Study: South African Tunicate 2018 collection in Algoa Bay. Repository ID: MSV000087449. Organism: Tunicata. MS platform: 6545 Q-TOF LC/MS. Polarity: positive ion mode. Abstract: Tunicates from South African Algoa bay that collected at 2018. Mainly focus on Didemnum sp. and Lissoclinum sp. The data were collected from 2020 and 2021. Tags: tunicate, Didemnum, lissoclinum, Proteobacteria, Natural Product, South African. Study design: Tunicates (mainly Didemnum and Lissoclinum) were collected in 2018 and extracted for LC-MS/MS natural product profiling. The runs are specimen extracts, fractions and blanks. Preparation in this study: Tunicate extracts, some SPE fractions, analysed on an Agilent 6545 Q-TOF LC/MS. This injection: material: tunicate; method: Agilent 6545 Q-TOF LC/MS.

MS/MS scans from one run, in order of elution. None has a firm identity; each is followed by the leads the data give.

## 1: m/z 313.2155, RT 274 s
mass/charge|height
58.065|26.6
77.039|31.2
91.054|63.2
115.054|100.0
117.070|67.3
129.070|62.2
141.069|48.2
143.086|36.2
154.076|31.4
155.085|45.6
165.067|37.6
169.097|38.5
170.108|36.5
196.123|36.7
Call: Likely formula C21H28O2 ([M+H]+, ion C21H29O2+). Estimated probability 0.72.
Assigned peaks: 196.123: C15H16+•; 170.108: C13H14+•; 155.085: C12H11+; 143.086: C11H11+; 141.069: C11H9+; 129.070: C10H9+; 117.070: C9H9+; 115.054: C9H7+; 91.054: C7H7+; 77.039: C6H5+

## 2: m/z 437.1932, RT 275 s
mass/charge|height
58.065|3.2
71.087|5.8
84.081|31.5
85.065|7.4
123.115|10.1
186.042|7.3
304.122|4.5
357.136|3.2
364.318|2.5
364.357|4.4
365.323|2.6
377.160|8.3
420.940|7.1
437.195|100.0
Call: By mass alone: 85.065 C5H9O+, 84.081 C5H10N+, 58.065 C3H8N+. Commonly read as 84.081 (lysine or pipecolate immonium), though other structures fit. No formula scored well. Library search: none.

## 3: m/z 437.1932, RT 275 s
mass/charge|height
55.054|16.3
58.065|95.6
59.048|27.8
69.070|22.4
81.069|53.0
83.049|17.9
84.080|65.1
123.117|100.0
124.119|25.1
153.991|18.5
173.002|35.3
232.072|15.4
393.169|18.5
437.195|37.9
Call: By mass alone: 123.117 C9H15+, 84.080 C5H10N+, 81.069 C6H9+, 69.070 C5H9+, 59.048 C3H7O+, 58.065 C3H8N+, 55.054 C4H7+. Commonly read as 84.080 (lysine or pipecolate immonium), though other structures fit. No formula scored well. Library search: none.

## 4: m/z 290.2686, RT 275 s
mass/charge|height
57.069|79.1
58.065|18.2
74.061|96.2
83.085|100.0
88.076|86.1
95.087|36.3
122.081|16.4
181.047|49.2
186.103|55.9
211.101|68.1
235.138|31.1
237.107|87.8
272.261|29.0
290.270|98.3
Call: The ion is C16H36NO3+.

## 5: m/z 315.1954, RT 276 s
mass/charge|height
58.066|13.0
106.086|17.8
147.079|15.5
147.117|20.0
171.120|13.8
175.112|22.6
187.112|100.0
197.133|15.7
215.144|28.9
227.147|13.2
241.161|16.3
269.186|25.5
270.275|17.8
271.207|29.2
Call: Likely formula C20H26O3 ([M+H]+, ion C20H27O3+).

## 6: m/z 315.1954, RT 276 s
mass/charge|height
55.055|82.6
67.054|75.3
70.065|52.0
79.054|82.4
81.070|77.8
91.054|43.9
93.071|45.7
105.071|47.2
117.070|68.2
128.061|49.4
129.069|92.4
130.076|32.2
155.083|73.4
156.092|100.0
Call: By mass alone: 129.069 C10H9+, 117.070 C9H9+, 91.054 C7H7+, 81.070 C6H9+, 79.054 C6H7+, 70.065 C4H8N+, 67.054 C5H7+, 55.055 C4H7+. Commonly read as 91.054 (benzyl or tropylium), 70.065 (proline immonium), though other structures fit. No formula scored well. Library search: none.

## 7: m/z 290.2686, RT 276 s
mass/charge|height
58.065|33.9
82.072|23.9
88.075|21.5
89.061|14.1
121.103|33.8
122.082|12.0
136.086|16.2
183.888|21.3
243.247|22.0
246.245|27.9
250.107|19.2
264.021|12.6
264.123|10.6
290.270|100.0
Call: Tentative composition C16H36NO3+.

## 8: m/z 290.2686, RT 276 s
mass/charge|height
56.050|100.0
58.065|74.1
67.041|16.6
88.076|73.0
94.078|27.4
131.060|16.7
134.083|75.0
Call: Tentative composition C16H36NO3+. Estimated probability 0.78.
Chance of each structure for C16H32O3 [M+NH4]+: 30% 16-hydroxypalmitic acid, O=C(O)CCCCCCCCCCCCCCCO; 70% something else
Assigned peaks: 88.076: C4H10NO+; 58.065: C3H8N+; 56.050: C3H6N+

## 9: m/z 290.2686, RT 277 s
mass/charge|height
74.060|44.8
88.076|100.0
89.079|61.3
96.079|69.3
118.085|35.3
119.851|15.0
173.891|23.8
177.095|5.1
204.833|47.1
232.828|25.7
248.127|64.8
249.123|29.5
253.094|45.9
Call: Likely formula C16H35NO3 ([M+H]+, ion C16H36NO3+). Some main peaks are unassigned, so the spectrum may be mixed.

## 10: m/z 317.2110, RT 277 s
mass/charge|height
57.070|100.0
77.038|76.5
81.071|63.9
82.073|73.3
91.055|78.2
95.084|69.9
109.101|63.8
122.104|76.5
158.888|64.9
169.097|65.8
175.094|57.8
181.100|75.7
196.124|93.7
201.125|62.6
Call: By mass alone: 109.101 C8H13+, 81.071 C6H9+, 77.038 C6H5+, 57.070 C4H9+. No formula scored well. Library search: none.

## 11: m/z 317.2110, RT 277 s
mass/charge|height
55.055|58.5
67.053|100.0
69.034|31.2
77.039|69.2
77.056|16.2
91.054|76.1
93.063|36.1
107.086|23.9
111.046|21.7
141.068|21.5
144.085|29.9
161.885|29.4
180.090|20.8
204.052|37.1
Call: The ion is C20H29O3+.

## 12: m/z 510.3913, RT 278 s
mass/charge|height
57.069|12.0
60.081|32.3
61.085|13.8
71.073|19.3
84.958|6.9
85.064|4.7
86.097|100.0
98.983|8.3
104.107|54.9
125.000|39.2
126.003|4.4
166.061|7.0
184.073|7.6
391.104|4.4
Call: Likely formula C26H56NO6P ([M+H]+, ion C26H57NO6P+). Estimated probability 0.87.
Assigned peaks: 184.073: C5H15NO4P+; 125.000: C2H6O4P+; 104.107: C5H14NO+; 98.983: H4O4P+; 86.097: C5H12N+; 85.064: C5H9O+; 60.081: C3H10N+; 57.069: C4H9+

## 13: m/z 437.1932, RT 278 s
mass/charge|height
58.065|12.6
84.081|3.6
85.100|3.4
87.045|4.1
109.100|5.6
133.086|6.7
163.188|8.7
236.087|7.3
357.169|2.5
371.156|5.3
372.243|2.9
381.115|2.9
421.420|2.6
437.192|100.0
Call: By mass alone: 133.086 C6H13O3+, 87.045 C4H7O2+, 84.081 C5H10N+, 58.065 C3H8N+. Commonly read as 133.086 (polyethylene glycol unit), 84.081 (lysine or pipecolate immonium), though other structures fit. No formula scored well. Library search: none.

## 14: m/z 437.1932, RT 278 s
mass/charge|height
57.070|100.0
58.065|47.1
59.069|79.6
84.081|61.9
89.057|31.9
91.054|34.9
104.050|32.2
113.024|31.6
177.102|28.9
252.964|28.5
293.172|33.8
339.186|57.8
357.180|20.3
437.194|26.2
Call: By mass alone: 113.024 C5H5O3+, 91.054 C7H7+, 84.081 C5H10N+, 58.065 C3H8N+, 57.070 C4H9+. Commonly read as 91.054 (benzyl or tropylium), 84.081 (lysine or pipecolate immonium), though other structures fit. No formula scored well. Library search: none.

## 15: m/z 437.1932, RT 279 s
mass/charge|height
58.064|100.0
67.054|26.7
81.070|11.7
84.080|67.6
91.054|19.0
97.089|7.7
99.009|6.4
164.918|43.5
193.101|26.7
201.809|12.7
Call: By mass alone: 91.054 C7H7+, 84.080 C5H10N+, 81.070 C6H9+, 67.054 C5H7+, 58.064 C3H8N+. Commonly read as 91.054 (benzyl or tropylium), 84.080 (lysine or pipecolate immonium), though other structures fit. No formula scored well. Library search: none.

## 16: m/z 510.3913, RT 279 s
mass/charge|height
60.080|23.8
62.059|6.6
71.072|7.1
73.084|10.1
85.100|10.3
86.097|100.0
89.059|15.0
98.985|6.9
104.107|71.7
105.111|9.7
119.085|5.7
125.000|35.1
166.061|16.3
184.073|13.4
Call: Likely formula C26H56NO6P ([M+H]+, ion C26H57NO6P+). Class: Glycerophospholipids. Estimated probability 0.86.
Assigned peaks: 184.073: C5H15NO4P+; 166.061: C9H10O3+•; 125.000: C2H6O4P+; 119.085: C9H11+; 104.107: C5H14NO+; 98.985: H4O4P+; 86.097: C5H12N+; 85.100: C6H13+; 62.059: C2H8NO+; 60.080: C3H10N+

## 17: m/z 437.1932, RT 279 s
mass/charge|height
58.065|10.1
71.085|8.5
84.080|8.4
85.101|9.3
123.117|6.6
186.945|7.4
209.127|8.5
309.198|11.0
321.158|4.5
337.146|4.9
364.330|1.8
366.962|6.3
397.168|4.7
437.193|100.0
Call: By mass alone: 123.117 C9H15+, 85.101 C6H13+, 84.080 C5H10N+, 71.085 C5H11+, 58.065 C3H8N+. Commonly read as 84.080 (lysine or pipecolate immonium), though other structures fit. No formula scored well. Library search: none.

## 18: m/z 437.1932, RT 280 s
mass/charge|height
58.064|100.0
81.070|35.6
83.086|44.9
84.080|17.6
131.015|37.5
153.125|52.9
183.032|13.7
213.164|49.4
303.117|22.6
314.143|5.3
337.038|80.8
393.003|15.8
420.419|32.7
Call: By mass alone: 84.080 C5H10N+, 83.086 C6H11+, 81.070 C6H9+. Commonly read as 84.080 (lysine or pipecolate immonium), though other structures fit. No formula scored well. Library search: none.

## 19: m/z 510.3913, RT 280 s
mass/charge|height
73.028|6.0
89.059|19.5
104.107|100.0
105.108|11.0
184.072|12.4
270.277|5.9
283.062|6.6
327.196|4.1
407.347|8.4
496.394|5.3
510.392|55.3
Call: Likely formula C26H56NO6P ([M+H]+, ion C26H57NO6P+). This scan alone may not settle the call. Estimated probability 0.88.
Assigned peaks: 510.392: precursor; 104.107: C5H14NO+; 73.028: C3H5O2+

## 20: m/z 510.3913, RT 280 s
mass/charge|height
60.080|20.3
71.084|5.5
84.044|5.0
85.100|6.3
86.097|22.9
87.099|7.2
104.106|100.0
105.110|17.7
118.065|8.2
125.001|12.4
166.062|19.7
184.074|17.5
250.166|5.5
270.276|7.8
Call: Likely formula C26H56NO6P ([M+H]+, ion C26H57NO6P+). Estimated probability 0.86.
Assigned peaks: 184.074: C5H15NO4P+; 166.062: C5H13NO3P+; 118.065: C8H8N+; 104.106: C5H14NO+; 85.100: C6H13+; 84.044: C4H6NO+; 60.080: C3H10N+

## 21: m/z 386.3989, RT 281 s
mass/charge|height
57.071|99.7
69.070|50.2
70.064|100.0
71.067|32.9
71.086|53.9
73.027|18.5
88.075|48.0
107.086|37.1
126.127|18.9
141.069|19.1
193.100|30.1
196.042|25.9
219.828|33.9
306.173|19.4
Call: Tentatively 2-[2-hydroxyethyl(icosyl)amino]ethanol, CCCCCCCCCCCCCCCCCCCCN(CCO)CCO or a related isomer (C24H51NO2, [M+H]+). This scan alone may not settle the call. Estimated probability 0.65.
Chance of each structure for C24H51NO2 [M+H]+: 65% 2-[2-hydroxyethyl(icosyl)amino]ethanol, CCCCCCCCCCCCCCCCCCCCN(CCO)CCO; 35% something else
Assigned peaks: 126.127: C8H16N+; 107.086: C8H11+; 88.075: C4H10NO+; 71.086: C5H11+; 70.064: C4H8N+; 69.070: C5H9+; 57.071: C4H9+

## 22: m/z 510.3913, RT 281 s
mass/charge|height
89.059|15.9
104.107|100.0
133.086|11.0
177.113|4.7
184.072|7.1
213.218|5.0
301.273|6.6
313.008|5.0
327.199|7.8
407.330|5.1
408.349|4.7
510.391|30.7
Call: Likely formula C26H56NO6P ([M+H]+, ion C26H57NO6P+). Estimated probability 0.89.
Assigned peaks: 510.391: precursor; 301.273: C18H37O3+; 104.107: C5H14NO+

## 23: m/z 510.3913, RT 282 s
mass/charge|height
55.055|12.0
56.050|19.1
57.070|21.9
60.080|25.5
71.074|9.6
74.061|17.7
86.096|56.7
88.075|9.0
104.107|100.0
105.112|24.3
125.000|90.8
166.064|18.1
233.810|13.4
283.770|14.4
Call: Likely formula C26H56NO6P ([M+H]+, ion C26H57NO6P+). Class: Glycerophospholipids. Estimated probability 0.85.
Assigned peaks: 125.000: C2H6O4P+; 104.107: C5H14NO+; 88.075: C4H10NO+; 86.096: C5H12N+; 74.061: C3H8NO+; 60.080: C3H10N+; 57.070: C4H9+; 56.050: C3H6N+; 55.055: C4H7+

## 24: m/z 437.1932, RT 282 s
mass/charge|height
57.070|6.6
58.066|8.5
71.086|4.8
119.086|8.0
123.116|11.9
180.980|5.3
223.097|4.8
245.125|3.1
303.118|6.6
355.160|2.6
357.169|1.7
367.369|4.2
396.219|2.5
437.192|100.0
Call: Tentative composition C24H30NaO6+. This scan alone may not settle the call. Estimated probability 0.70.
Assigned peaks: 437.192: precursor; 357.169: C21H25O5+ loss of C3H5NaO; 223.097: C12H15O4+; 123.116: C9H15+; 119.086: C9H11+; 71.086: C5H11+; 57.070: C4H9+

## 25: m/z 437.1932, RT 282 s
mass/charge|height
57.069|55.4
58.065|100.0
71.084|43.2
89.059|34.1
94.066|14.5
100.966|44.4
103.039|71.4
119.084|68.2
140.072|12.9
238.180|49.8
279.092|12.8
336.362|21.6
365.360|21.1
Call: Tentative composition C24H30NaO6+. This scan alone may not settle the call.

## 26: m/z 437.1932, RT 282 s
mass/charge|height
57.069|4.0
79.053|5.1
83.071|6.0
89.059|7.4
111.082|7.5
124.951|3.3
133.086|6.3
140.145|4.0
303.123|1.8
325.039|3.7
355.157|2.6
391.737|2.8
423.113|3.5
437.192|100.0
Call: Tentative composition C24H30NaO6+. This scan alone may not settle the call.

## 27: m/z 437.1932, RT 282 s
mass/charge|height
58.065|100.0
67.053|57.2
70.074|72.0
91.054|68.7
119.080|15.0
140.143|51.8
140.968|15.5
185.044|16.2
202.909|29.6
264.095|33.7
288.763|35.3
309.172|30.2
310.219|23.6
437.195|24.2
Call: Tentative composition C24H30NaO6+. This scan alone may not settle the call. Some main peaks are unassigned, so the spectrum may be mixed.

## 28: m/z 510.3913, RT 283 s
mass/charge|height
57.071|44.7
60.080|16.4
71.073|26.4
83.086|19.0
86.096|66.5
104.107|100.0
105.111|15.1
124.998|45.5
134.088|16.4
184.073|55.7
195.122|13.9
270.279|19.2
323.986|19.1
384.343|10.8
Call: Likely formula C26H56NO6P ([M+H]+, ion C26H57NO6P+). Estimated probability 0.86.
Assigned peaks: 270.279: C17H36NO+; 184.073: C5H15NO4P+; 104.107: C5H14NO+; 86.096: C5H12N+; 83.086: C6H11+; 60.080: C3H10N+

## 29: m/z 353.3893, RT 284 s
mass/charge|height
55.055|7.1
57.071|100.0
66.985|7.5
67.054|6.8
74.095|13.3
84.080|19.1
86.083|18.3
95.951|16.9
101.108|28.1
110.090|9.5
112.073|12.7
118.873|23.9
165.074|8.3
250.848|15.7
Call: Tentative composition C23H49N2+. This ion alone may not settle the call. Estimated probability 0.83.
Assigned peaks: 101.108: C5H13N2+; 84.080: C5H10N+; 67.054: C5H7+; 57.071: C4H9+; 55.055: C4H7+
